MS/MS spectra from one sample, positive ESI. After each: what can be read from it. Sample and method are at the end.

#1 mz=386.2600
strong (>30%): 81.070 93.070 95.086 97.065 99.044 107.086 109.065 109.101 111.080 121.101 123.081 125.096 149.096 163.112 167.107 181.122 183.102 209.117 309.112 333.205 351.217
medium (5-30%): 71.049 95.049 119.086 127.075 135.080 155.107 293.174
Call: Fragments with one fitting formula: 119.086 C9H11+, 109.101 C8H13+, 107.086 C8H11+, 95.086 C7H11+, 93.070 C7H9+, 81.070 C6H9+. Elutes at 170 s.

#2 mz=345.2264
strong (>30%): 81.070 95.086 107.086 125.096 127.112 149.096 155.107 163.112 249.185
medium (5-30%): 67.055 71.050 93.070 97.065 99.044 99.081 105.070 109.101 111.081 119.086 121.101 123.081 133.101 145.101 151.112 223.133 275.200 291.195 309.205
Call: Ion formula probably C18H33O6+. Confidence 0.81. Elutes at 170 s.
Assigned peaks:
  309.205 = C18H29O4+ (2 H2O lost)
  291.195 = C18H27O3+ (3 H2O lost)
  249.185 = C16H25O2+ (C2H8O4 lost)
  163.112 = C11H15O+
  155.107 = C9H15O2+
  151.112 = C10H15O+
  149.096 = C10H13O+
  145.101 = C11H13+
  133.101 = C10H13+
  127.112 = C8H15O+
  119.086 = C9H11+
  111.081 = C7H11O+
  109.101 = C8H13+
  107.086 = C8H11+
  105.070 = C8H9+
  99.081 = C6H11O+
  99.044 = C5H7O2+
  97.065 = C6H9O+
  95.086 = C7H11+
  93.070 = C7H9+
  81.070 = C6H9+
  71.050 = C4H7O+
  67.055 = C5H7+

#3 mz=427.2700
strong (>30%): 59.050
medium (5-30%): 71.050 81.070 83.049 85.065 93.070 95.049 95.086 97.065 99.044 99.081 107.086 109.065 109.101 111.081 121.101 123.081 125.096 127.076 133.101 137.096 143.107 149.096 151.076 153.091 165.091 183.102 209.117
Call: Fragments with one fitting formula: 133.101 C10H13+, 109.101 C8H13+, 107.086 C8H11+, 95.086 C7H11+, 93.070 C7H9+, 81.070 C6H9+, 71.050 C4H7O+, 59.050 C3H7O+. Ranked ion formulas (unconfirmed): C23H39O7+ 0.50. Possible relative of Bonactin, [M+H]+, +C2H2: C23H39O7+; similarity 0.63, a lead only. Elutes at 171 s.

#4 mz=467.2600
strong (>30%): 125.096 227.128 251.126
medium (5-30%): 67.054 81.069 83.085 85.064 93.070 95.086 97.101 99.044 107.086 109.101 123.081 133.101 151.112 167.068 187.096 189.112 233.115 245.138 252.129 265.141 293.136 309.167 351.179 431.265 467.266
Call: Ion formula probably C23H40NaO8+. This spectrum alone may not be enough to confirm it. Confidence 0.58. Elutes at 171 s.
Assigned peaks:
  467.266 = C23H40NaO8+ (precursor)
  431.265 = C22H39O8+ (CHNa lost)
  351.179 = C17H28NaO6+
  309.167 = C15H26NaO5+
  293.136 = C14H22NaO5+
  265.141 = C13H22NaO4+
  251.126 = C12H20NaO4+
  245.138 = C12H21O5+
  233.115 = C12H18NaO3+
  227.128 = C12H19O4+
  189.112 = C9H17O4+
  187.096 = C9H15O4+
  167.068 = C7H12NaO3+
  151.112 = C10H15O+
  133.101 = C10H13+
  109.101 = C8H13+
  107.086 = C8H11+
  99.044 = C5H7O2+
  97.101 = C7H13+
  95.086 = C7H11+
  93.070 = C7H9+
  85.064 = C5H9O+
  83.085 = C6H11+
  81.069 = C6H9+
  67.054 = C5H7+

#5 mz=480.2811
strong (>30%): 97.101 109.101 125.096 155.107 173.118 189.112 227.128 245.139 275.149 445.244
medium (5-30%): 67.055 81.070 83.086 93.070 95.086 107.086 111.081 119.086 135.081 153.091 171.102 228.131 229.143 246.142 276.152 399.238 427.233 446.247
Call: Ion formula probably C22H42NO10+. Elutes at 171 s.
Assigned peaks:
  445.244 = C22H37O9+ (H2O + NH3 lost)
  427.233 = C22H35O8+ (2 H2O + NH3 lost)
  399.238 = C21H35O7+ (CH7NO3 lost)
  275.149 = C13H23O6+
  245.139 = C12H21O5+
  229.143 = C12H21O4+
  227.128 = C12H19O4+
  189.112 = C9H17O4+
  173.118 = C9H17O3+
  171.102 = C9H15O3+
  155.107 = C9H15O2+
  153.091 = C9H13O2+
  135.081 = C9H11O+
  119.086 = C9H11+
  111.081 = C7H11O+
  109.101 = C8H13+
  107.086 = C8H11+
  97.101 = C7H13+
  95.086 = C7H11+
  93.070 = C7H9+
  83.086 = C6H11+
  81.070 = C6H9+
  67.055 = C5H7+

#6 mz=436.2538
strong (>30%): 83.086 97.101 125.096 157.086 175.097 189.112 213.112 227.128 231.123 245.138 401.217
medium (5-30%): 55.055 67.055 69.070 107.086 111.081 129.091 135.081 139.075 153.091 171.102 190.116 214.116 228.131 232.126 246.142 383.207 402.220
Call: Ion formula probably C20H38NO9+. Elutes at 171 s.
Assigned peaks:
  401.217 = C20H33O8+ (H2O + NH3 lost)
  383.207 = C20H31O7+ (2 H2O + NH3 lost)
  245.138 = C12H21O5+
  231.123 = C11H19O5+
  227.128 = C12H19O4+
  213.112 = C11H17O4+
  189.112 = C9H17O4+
  175.097 = C8H15O4+
  171.102 = C9H15O3+
  157.086 = C8H13O3+
  153.091 = C9H13O2+
  139.075 = C8H11O2+
  135.081 = C9H11O+
  129.091 = C7H13O2+
  111.081 = C7H11O+
  107.086 = C8H11+
  97.101 = C7H13+
  83.086 = C6H11+
  69.070 = C5H9+
  67.055 = C5H7+
  55.055 = C4H7+

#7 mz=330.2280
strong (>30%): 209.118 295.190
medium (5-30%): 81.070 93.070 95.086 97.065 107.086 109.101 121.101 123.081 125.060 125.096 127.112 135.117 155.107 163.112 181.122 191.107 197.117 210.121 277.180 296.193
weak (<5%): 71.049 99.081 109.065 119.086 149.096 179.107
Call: Ion C17H32NO5+, likely [M+NH4]+ of C17H28O5; structure open. Much of the strong signal is not assigned to this ion. Elutes at 171 s.

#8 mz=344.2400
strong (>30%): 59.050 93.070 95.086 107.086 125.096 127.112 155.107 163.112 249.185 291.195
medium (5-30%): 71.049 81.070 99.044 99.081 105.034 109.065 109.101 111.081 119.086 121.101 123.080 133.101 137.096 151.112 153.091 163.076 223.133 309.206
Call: Fragments with one fitting formula: 133.101 C10H13+, 119.086 C9H11+, 109.101 C8H13+, 107.086 C8H11+, 95.086 C7H11+, 93.070 C7H9+, 81.070 C6H9+, 59.050 C3H7O+. Elutes at 172 s.

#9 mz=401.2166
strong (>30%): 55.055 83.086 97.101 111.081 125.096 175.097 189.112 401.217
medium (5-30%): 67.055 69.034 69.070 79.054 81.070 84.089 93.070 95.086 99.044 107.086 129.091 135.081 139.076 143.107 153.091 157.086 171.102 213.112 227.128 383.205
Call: Ion formula probably C20H33O8+. Confidence 0.70. Elutes at 172 s.
Assigned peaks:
  401.217 = C20H33O8+ (precursor)
  383.205 = C20H31O7+ (H2O lost)
  227.128 = C12H19O4+
  213.112 = C11H17O4+
  189.112 = C9H17O4+
  175.097 = C8H15O4+
  171.102 = C9H15O3+
  157.086 = C8H13O3+
  153.091 = C9H13O2+
  143.107 = C8H15O2+
  139.076 = C8H11O2+
  135.081 = C9H11O+
  129.091 = C7H13O2+
  111.081 = C7H11O+
  107.086 = C8H11+
  99.044 = C5H7O2+
  97.101 = C7H13+
  95.086 = C7H11+
  93.070 = C7H9+
  83.086 = C6H11+
  81.070 = C6H9+
  79.054 = C6H7+
  69.070 = C5H9+
  69.034 = C4H5O+
  67.055 = C5H7+
  55.055 = C4H7+

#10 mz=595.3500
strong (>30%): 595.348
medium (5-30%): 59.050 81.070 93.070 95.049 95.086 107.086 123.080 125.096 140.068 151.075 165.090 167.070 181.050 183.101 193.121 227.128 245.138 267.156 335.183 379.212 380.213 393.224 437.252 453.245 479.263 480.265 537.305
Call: Fragments with one fitting formula: 107.086 C8H11+, 95.086 C7H11+, 93.070 C7H9+, 81.070 C6H9+, 59.050 C3H7O+. Elutes at 172 s.

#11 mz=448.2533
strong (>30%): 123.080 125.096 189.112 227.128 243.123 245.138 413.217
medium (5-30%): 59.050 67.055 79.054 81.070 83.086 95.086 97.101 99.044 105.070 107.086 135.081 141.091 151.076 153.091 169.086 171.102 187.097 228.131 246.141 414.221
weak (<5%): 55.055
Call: Ion formula probably C21H38NO9+. Elutes at 172 s.
Assigned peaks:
  413.217 = C21H33O8+ (H2O + NH3 lost)
  245.138 = C12H21O5+
  243.123 = C12H19O5+
  227.128 = C12H19O4+
  189.112 = C9H17O4+
  187.097 = C9H15O4+
  171.102 = C9H15O3+
  169.086 = C9H13O3+
  153.091 = C9H13O2+
  151.076 = C9H11O2+
  141.091 = C8H13O2+
  135.081 = C9H11O+
  107.086 = C8H11+
  105.070 = C8H9+
  99.044 = C5H7O2+
  97.101 = C7H13+
  95.086 = C7H11+
  83.086 = C6H11+
  81.070 = C6H9+
  79.054 = C6H7+
  67.055 = C5H7+
  59.050 = C3H7O+
  55.055 = C4H7+

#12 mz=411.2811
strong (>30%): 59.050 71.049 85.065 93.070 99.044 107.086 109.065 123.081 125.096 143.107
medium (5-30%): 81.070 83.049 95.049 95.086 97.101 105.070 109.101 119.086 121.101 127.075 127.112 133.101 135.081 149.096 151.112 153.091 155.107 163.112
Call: Fragments with one fitting formula: 133.101 C10H13+, 119.086 C9H11+, 109.101 C8H13+, 107.086 C8H11+, 105.070 C8H9+, 97.101 C7H13+, 95.086 C7H11+, 93.070 C7H9+, 81.070 C6H9+, 59.050 C3H7O+. Elutes at 172 s.

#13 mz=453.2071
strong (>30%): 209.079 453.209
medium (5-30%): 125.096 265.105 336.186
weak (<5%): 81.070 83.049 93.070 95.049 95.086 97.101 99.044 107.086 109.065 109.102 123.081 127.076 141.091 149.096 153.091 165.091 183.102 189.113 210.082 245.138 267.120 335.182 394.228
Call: Ion C21H34NaO9+, likely [M+Na]+ of C21H34O9; structure open. Confidence 0.86. Elutes at 173 s.
Assigned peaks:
  453.209 = C21H34NaO9+ (precursor)
  335.182 = C17H28NaO5+
  267.120 = C12H20NaO5+
  265.105 = C12H18NaO5+
  245.138 = C12H21O5+
  209.079 = C9H14NaO4+
  189.113 = C9H17O4+
  183.102 = C10H15O3+
  165.091 = C10H13O2+
  153.091 = C9H13O2+
  149.096 = C10H13O+
  141.091 = C8H13O2+
  127.076 = C7H11O2+
  109.102 = C8H13+
  109.065 = C7H9O+
  107.086 = C8H11+
  99.044 = C5H7O2+
  97.101 = C7H13+
  95.086 = C7H11+
  95.049 = C6H7O+
  93.070 = C7H9+
  83.049 = C5H7O+
  81.070 = C6H9+

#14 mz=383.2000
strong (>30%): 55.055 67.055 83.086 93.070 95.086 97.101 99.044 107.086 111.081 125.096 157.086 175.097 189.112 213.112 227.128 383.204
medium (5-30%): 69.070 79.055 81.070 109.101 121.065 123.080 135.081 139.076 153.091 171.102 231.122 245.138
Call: Fragments with one fitting formula: 109.101 C8H13+, 107.086 C8H11+, 97.101 C7H13+, 95.086 C7H11+, 93.070 C7H9+, 83.086 C6H11+, 81.070 C6H9+, 79.055 C6H7+, 69.070 C5H9+, 67.055 C5H7+, 55.055 C4H7+. Ranked ion formulas (unconfirmed): C19H31N2O4S+ 0.22. Elutes at 173 s.

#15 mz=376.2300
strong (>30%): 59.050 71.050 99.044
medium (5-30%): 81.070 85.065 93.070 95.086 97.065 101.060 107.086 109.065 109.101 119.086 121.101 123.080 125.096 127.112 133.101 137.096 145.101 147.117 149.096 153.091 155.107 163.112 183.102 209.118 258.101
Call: Ranked ion formulas (unconfirmed): C16H35NNaO7+ 0.51; C22H34NO2S+ 0.48. Top candidate: [M+Na]+ of C16H35NO7. Assuming C16H35NNaO7+: fragment formulas: 183.102 C10H15O3+, 163.112 C11H15O+, 155.107 C9H15O2+, 153.091 C9H13O2+, 149.096 C10H13O+, 147.117 C11H15+, 145.101 C11H13+, 137.096 C9H13O+, 133.101 C10H13+, 127.112 C8H15O+, 119.086 C9H11+, 109.101 C8H13+, 109.065 C7H9O+, 107.086 C8H11+, 101.060 C5H9O2+, 99.044 C5H7O2+, 97.065 C6H9O+, 95.086 C7H11+, 93.070 C7H9+, 85.065 C5H9O+, 81.070 C6H9+, 71.050 C4H7O+, 59.050 C3H7O+. Elutes at 173 s.

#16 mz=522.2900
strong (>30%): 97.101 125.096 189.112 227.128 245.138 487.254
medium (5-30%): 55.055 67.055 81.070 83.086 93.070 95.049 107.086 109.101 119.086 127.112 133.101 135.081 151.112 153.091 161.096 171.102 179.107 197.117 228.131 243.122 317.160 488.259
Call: Ion formula probably C24H44NO11+. Elutes at 173 s.
Assigned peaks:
  487.254 = C24H39O10+ (H2O + NH3 lost)
  317.160 = C15H25O7+
  245.138 = C12H21O5+
  243.122 = C12H19O5+
  227.128 = C12H19O4+
  197.117 = C11H17O3+
  189.112 = C9H17O4+
  179.107 = C11H15O2+
  171.102 = C9H15O3+
  161.096 = C11H13O+
  153.091 = C9H13O2+
  151.112 = C10H15O+
  135.081 = C9H11O+
  133.101 = C10H13+
  127.112 = C8H15O+
  119.086 = C9H11+
  109.101 = C8H13+
  107.086 = C8H11+
  97.101 = C7H13+
  95.049 = C6H7O+
  93.070 = C7H9+
  83.086 = C6H11+
  81.070 = C6H9+
  67.055 = C5H7+
  55.055 = C4H7+

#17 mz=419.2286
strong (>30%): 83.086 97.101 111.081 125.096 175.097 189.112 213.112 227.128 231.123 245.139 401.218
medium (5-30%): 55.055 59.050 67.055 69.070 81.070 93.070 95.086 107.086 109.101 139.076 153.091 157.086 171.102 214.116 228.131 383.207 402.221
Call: Ion formula probably C20H35O9+. Elutes at 174 s.
Assigned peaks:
  401.218 = C20H33O8+ (H2O lost)
  383.207 = C20H31O7+ (2 H2O lost)
  245.139 = C12H21O5+
  231.123 = C11H19O5+
  227.128 = C12H19O4+
  213.112 = C11H17O4+
  189.112 = C9H17O4+
  175.097 = C8H15O4+
  171.102 = C9H15O3+
  157.086 = C8H13O3+
  153.091 = C9H13O2+
  139.076 = C8H11O2+
  111.081 = C7H11O+
  109.101 = C8H13+
  107.086 = C8H11+
  97.101 = C7H13+
  95.086 = C7H11+
  93.070 = C7H9+
  83.086 = C6H11+
  81.070 = C6H9+
  69.070 = C5H9+
  67.055 = C5H7+
  59.050 = C3H7O+
  55.055 = C4H7+

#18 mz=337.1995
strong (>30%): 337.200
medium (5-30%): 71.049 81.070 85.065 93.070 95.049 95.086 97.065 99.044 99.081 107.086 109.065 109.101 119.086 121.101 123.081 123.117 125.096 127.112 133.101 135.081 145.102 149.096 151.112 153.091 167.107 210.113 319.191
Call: Ion formula probably C19H29O5+. This scan alone may not settle the call. Confidence 0.72. Elutes at 175 s.
Assigned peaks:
  337.200 = C19H29O5+ (precursor)
  319.191 = C19H27O4+ (H2O lost)
  167.107 = C10H15O2+
  153.091 = C9H13O2+
  151.112 = C10H15O+
  149.096 = C10H13O+
  145.102 = C11H13+
  135.081 = C9H11O+
  133.101 = C10H13+
  127.112 = C8H15O+
  123.117 = C9H15+
  119.086 = C9H11+
  109.101 = C8H13+
  109.065 = C7H9O+
  107.086 = C8H11+
  99.081 = C6H11O+
  99.044 = C5H7O2+
  97.065 = C6H9O+
  95.086 = C7H11+
  95.049 = C6H7O+
  93.070 = C7H9+
  85.065 = C5H9O+
  81.070 = C6H9+
  71.049 = C4H7O+

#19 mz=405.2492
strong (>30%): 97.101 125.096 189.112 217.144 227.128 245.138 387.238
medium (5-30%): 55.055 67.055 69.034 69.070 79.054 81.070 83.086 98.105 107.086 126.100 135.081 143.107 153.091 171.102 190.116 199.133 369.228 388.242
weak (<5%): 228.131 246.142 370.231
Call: Ion formula probably C20H37O8+. Elutes at 175 s.
Assigned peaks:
  387.238 = C20H35O7+ (H2O lost)
  369.228 = C20H33O6+ (2 H2O lost)
  245.138 = C12H21O5+
  227.128 = C12H19O4+
  217.144 = C11H21O4+
  199.133 = C11H19O3+
  189.112 = C9H17O4+
  171.102 = C9H15O3+
  153.091 = C9H13O2+
  143.107 = C8H15O2+
  135.081 = C9H11O+
  107.086 = C8H11+
  97.101 = C7H13+
  83.086 = C6H11+
  81.070 = C6H9+
  79.054 = C6H7+
  69.070 = C5H9+
  69.034 = C4H5O+
  67.055 = C5H7+
  55.055 = C4H7+

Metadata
Organism or sample type: Homo sapiens
Mass spectrometer: Q Exactive
Time: day 2
Material: arm skin swab
Method: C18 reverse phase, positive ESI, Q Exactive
Extract: ethanol-water (9:1)
Keywords: SEED, untargeted metabolomics, fecal
